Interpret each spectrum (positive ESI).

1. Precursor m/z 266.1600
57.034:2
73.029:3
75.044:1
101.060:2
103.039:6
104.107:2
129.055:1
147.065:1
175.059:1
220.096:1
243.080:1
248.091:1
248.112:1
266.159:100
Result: Mass differences fit C6H10O5 to 104.107. By mass alone: 104.107 C5H14NO+, 103.039 C4H7O3+, 101.060 C5H9O2+, 75.044 C3H7O2+, 73.029 C3H5O2+. No confident formula. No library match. It comes off at 63 s.

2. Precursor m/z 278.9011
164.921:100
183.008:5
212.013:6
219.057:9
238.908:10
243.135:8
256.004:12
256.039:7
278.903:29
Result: Likely inorganic or metal-containing ion. This scan alone may not settle the call. It comes off at 45 s.

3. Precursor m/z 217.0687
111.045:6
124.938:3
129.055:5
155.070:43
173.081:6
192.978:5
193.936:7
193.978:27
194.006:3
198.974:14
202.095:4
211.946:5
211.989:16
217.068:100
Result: No confident formula. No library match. It comes off at 58 s.

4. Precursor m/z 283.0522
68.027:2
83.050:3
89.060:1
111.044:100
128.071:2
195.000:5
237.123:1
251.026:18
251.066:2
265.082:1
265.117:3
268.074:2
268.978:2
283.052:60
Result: Mass differences fit CH4O to 251.026. Candidate ion formulas, none certain: C17H12ClO2+ (57% of fragment height); C16H12O3P+ (60% of fragment height). If C17H12ClO2+: main product ions: 251.026 C16H8ClO+, 111.044 C6H7O2+. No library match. It comes off at 74 s.

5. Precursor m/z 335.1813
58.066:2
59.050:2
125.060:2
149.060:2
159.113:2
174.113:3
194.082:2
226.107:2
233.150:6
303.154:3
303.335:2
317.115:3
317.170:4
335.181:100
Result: Best ion formula, uncertain: C14H27N2O7+. It comes off at 76 s.
Annotated peaks: m/z 335.181 precursor; m/z 233.150 C10H21N2O4+; m/z 174.113 C8H16NO3+; m/z 159.113 C7H15N2O2+; m/z 149.060 C9H9O2+; m/z 125.060 C7H9O2+; m/z 59.050 C3H7O+; m/z 58.066 C3H8N+

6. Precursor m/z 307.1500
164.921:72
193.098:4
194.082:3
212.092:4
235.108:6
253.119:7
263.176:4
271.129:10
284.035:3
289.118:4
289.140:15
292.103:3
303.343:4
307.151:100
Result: Best ion formula, uncertain: C12H23N2O7+. This scan alone may not settle the call. It comes off at 50 s.

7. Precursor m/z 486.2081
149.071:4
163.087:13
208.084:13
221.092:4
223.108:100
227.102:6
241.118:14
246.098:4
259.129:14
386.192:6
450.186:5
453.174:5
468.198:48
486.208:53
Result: Best ion formula, uncertain: C21H32N3O10+. It comes off at 70 s.
Annotated peaks: m/z 486.208 precursor; m/z 468.198 C21H30N3O9+ (loss of H2O); m/z 259.129 C11H19N2O5+; m/z 241.118 C11H17N2O4+; m/z 227.102 C10H15N2O4+; m/z 223.108 C11H15N2O3+; m/z 221.092 C11H13N2O3+; m/z 208.084 C10H12N2O3+•; m/z 163.087 C9H11N2O+; m/z 149.071 C8H9N2O+

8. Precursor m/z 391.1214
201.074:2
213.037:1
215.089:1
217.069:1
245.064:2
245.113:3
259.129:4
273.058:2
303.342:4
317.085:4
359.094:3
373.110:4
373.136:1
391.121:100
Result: Best ion formula, uncertain: C14H24NaO11+. It comes off at 66 s.

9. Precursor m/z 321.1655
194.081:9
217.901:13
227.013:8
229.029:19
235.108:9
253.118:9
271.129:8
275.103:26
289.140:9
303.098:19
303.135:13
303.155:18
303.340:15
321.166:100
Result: Ion formula C13H25N2O7+; adduct and structure open. This scan alone may not settle the call. It comes off at 75 s.

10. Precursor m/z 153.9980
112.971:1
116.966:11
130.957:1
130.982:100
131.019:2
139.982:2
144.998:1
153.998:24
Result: Likely inorganic or metal-containing ion. It comes off at 57 s.

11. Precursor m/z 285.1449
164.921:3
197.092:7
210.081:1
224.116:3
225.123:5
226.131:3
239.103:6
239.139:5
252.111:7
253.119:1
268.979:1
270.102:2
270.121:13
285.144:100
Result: [M+H]+ of C13H20N2O5, probably Palythene, CC=CNC1=C(OC)C(=NCC(=O)O)CC(O)(CO)C1. Likely class: Carboxylic acids and derivatives. It comes off at 51 s.
Annotated peaks: m/z 285.144 precursor; m/z 270.121 C12H18N2O5+•; m/z 253.119 C12H17N2O4+ (loss of CH4O); m/z 252.111 C12H16N2O4+•; m/z 239.139 C12H19N2O3+ (loss of CH2O2); m/z 239.103 C11H15N2O4+ (loss of C2H6O); m/z 226.131 C11H18N2O3+•; m/z 225.123 C11H17N2O3+ (piece *N=C1CC(O)(CO)CC(NC=CC)=C1OC); m/z 224.116 C11H16N2O3+•; m/z 197.092 C9H13N2O3+ (loss of C4H8O2)
Structure candidates for C13H20N2O5 [M+H]+, most likely first: Palythene, CC=CNC1=C(OC)C(=NCC(=O)O)CC(O)(CO)C1, p=0.75; none of these, p=0.25

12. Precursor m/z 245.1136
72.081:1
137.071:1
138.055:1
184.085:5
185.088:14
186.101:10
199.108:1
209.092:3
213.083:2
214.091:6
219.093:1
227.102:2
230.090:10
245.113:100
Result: Ion formula C10H17N2O5+; adduct and structure open. It comes off at 61 s.
Annotated peaks: m/z 245.113 precursor; m/z 230.090 C9H14N2O5+•; m/z 209.092 C10H13N2O3+ (loss of 2 H2O); m/z 199.108 C9H15N2O3+ (loss of CH2O2); m/z 184.085 C8H12N2O3+•; m/z 138.055 C7H8NO2+; m/z 137.071 C7H9N2O+; m/z 72.081 C4H10N+

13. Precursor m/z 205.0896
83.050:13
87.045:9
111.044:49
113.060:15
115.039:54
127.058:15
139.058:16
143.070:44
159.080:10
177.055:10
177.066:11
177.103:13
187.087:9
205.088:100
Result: Candidate ion formulas, none certain: C9H17O3S+ (60% of fragment height). If C9H17O3S+: assigned ions: 143.070 C7H11O3+, 139.058 C8H11S+, 127.058 C7H11S+, 115.039 C5H7O3+, 113.060 C6H9O2+, 111.044 C6H7O2+, 87.045 C4H7O2+, 83.050 C5H7O+. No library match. It comes off at 73 s.

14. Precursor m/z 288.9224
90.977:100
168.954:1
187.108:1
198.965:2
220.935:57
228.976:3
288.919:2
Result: Likely inorganic or metal-containing ion. It comes off at 43 s.

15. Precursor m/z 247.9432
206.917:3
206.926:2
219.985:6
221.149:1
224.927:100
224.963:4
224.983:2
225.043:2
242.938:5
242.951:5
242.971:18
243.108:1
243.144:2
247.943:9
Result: Likely inorganic or metal-containing ion. It comes off at 42 s.

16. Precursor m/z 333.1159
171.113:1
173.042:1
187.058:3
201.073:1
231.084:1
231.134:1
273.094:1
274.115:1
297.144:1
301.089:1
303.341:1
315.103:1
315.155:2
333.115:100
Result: Mass differences fit C5H8O4 to 201.073, C6H10O4 to 187.058. By mass alone: 171.113 C8H15N2O2+. No confident formula. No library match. It comes off at 64 s.

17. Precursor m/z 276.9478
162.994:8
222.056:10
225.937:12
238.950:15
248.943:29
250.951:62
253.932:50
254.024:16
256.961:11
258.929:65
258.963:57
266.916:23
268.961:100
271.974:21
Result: Likely inorganic or metal-containing ion. It comes off at 42 s.

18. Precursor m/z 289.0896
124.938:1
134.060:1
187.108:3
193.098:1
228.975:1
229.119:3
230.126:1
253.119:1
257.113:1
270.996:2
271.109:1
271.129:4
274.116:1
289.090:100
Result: By mass alone: 134.060 C8H8NO+. No confident formula. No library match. It comes off at 53 s.

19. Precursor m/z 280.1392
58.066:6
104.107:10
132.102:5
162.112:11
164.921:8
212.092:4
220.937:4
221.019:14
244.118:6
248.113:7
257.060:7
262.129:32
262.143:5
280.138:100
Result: Best ion formula, uncertain: C11H22NO7+. It comes off at 50 s.
Annotated peaks: m/z 280.138 precursor; m/z 262.129 C11H20NO6+ (loss of H2O); m/z 248.113 C10H18NO6+ (loss of CH4O); m/z 244.118 C11H18NO5+ (loss of 2 H2O); m/z 212.092 C10H14NO4+ (loss of CH8O3); m/z 162.112 C7H16NO3+; m/z 132.102 C6H14NO2+; m/z 104.107 C5H14NO+; m/z 58.066 C3H8N+
Structure candidates for C11H21NO7 [M+H]+, most likely first: COC1OC(C)C(NC(=O)C(O)CCO)C(O)C1O, p=0.15; N-(1-Deoxy-1-fructosyl)valine, CC(C)C(NCC1(O)OC(CO)C(O)C1O)C(=O)O, p=0.10; CC(=O)NC1C(O)CC(C)(O)OC1C(O)C(O)CO, p=0.07; none of these, p=0.68

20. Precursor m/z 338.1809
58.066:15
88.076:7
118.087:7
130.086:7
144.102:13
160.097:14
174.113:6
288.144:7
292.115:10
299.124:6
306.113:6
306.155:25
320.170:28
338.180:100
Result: Likely formula C14H27NO8 ([M+H]+, ion C14H28NO8+). It comes off at 65 s.
Annotated peaks: m/z 338.180 precursor; m/z 306.155 C13H24NO7+ (loss of CH4O); m/z 174.113 C8H16NO3+; m/z 160.097 C7H14NO3+; m/z 144.102 C7H14NO2+; m/z 130.086 C6H12NO2+; m/z 118.087 C5H12NO2+; m/z 88.076 C4H10NO+; m/z 58.066 C3H8N+

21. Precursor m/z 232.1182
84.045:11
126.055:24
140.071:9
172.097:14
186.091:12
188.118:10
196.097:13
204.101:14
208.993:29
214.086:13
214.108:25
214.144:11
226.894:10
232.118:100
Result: Ion formula C10H18NO5+; adduct and structure open. Another ion of the same compound would help confirm this. It comes off at 71 s.
Annotated peaks: m/z 232.118 precursor; m/z 214.108 C10H16NO4+ (loss of H2O); m/z 196.097 C10H14NO3+ (loss of 2 H2O); m/z 172.097 C8H14NO3+ (loss of C2H4O2); m/z 140.071 C7H10NO2+ (loss of C3H8O3); m/z 126.055 C6H8NO2+; m/z 84.045 C4H6NO+

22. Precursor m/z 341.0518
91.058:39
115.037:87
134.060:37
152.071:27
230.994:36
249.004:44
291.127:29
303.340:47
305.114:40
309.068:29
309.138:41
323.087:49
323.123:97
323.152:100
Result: By mass alone: 152.071 C8H10NO2+, 134.060 C8H8NO+. No confident formula. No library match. It comes off at 62 s.

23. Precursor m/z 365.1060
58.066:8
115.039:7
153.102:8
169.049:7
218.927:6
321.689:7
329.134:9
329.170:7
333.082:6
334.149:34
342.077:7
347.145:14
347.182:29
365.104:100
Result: Mass differences fit CH4O to 333.082. By mass alone: 153.102 C8H13N2O+, 115.039 C5H7O3+. No confident formula. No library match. It comes off at 61 s.

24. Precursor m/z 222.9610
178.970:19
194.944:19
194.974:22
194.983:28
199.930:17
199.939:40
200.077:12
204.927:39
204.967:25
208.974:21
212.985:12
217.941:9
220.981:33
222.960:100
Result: Likely inorganic or metal-containing ion. It comes off at 41 s.

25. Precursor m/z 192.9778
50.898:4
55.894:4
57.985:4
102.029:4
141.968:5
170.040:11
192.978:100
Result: Likely inorganic or metal-containing ion. It comes off at 44 s.

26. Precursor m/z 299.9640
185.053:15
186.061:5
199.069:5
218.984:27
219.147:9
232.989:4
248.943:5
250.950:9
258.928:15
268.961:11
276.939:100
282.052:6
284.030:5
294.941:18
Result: Likely inorganic or metal-containing ion. It comes off at 43 s.

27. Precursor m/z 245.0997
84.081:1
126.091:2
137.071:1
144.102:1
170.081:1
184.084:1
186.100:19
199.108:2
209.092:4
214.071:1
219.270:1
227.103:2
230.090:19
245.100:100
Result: By mass alone: 170.081 C8H12NO3+, 137.071 C7H9N2O+, 126.091 C7H12NO+, 84.081 C5H10N+. No confident formula. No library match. It comes off at 64 s.

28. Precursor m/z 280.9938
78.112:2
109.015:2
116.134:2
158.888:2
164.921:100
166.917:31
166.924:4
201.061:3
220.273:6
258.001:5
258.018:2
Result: Likely inorganic or metal-containing ion. It comes off at 43 s.

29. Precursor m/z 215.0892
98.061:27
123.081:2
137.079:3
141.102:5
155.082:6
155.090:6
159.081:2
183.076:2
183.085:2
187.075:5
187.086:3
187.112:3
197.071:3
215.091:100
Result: By mass alone: 155.082 C7H11N2O2+, 98.061 C5H8NO+. No confident formula. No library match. It comes off at 72 s.

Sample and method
Listed for the study as a whole: Synechococcus, environmental samples
Acquired on: Orbitrap QExactive HF
Preparation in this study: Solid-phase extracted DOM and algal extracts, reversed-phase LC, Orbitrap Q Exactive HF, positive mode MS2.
Material: mixture of algal extract and marine DOM
Dataset: DOM Interlab-LCMS 2021 - lab15
